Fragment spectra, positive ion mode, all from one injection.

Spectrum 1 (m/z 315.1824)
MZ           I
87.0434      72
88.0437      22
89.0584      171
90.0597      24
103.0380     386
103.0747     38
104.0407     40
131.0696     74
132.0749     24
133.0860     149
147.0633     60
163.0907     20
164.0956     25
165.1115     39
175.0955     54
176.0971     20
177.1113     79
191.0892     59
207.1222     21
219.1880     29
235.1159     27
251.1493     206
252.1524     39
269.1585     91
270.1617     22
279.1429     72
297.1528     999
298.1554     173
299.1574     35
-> Reads as magnesium adduct ion (MgC15H31O3S+). Retention time: 2.6 min.

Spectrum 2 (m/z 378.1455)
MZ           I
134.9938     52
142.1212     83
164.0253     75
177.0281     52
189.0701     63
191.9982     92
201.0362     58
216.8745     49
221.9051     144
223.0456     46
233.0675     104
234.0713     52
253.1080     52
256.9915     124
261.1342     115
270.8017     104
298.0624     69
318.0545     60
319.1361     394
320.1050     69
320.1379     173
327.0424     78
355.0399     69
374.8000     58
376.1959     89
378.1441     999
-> Ion formula probably C21H20N3O4+. Retention time: 2.7 min.

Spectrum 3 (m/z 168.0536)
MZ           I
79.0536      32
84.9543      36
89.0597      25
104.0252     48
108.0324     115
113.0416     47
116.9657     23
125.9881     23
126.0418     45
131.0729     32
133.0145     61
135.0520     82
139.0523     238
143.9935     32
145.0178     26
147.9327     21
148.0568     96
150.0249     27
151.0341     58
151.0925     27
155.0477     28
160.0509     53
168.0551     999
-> Neutral losses: C2H2O to 126.0418, C2H4O2 to 108.0324. By mass alone: 89.0597 C4H9O2+. No formula scored well. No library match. Retention time: 2.6 min.

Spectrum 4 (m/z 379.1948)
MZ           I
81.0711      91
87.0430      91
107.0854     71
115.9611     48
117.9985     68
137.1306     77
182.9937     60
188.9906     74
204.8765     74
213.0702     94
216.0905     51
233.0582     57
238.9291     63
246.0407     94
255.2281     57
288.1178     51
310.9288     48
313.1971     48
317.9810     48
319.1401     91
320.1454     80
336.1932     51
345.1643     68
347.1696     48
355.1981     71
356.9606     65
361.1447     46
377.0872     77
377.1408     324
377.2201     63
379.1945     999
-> Neutral losses: CH4O to 347.1696. By mass alone: 107.0854 C8H11+, 87.0430 C4H7O2+. No formula scored well. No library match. Retention time: 2.7 min.

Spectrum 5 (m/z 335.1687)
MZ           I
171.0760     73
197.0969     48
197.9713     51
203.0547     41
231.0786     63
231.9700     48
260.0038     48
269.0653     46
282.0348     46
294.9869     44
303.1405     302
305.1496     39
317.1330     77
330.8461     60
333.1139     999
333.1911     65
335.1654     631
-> Neutral losses: CH4O to 303.1405. By mass alone: 171.0760 C7H11N2O3+. No formula scored well. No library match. Retention time: 2.6 min.

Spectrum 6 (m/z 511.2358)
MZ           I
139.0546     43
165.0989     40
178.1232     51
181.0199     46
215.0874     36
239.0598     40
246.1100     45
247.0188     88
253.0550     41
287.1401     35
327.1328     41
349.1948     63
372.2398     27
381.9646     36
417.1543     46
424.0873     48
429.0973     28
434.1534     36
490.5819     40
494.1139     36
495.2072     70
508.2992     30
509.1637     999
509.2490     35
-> Ion formula probably C20H40NaO13+. Another ion of the same compound would help confirm this. Some main peaks are unassigned, so the spectrum may be mixed. Retention time: 2.6 min.

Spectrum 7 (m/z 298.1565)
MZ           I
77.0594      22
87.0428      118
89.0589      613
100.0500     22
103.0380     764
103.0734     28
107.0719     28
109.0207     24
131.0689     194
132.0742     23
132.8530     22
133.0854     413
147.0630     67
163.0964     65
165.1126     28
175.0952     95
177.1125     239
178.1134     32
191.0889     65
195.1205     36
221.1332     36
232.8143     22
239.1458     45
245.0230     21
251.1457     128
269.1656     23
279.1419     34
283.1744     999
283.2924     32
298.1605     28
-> By mass alone: 89.0589 C4H9O2+. Possible markers: 89.0589 (polyethylene glycol unit). No formula scored well. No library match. Retention time: 2.6 min.

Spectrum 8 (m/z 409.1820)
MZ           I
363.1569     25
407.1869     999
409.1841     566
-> Ion formula probably C16H34KO9+. Another ion of the same compound would help confirm this. Some main peaks are unassigned, so the spectrum may be mixed. Retention time: 2.8 min.

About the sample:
Source: Homo sapiens
MS platform: maXis impact HD
Extract: 90% ethanol-water
Method: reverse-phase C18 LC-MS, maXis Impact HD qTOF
Material: stool (fecal swab)
Data set: American Gut Phase 1 - Metabolomics
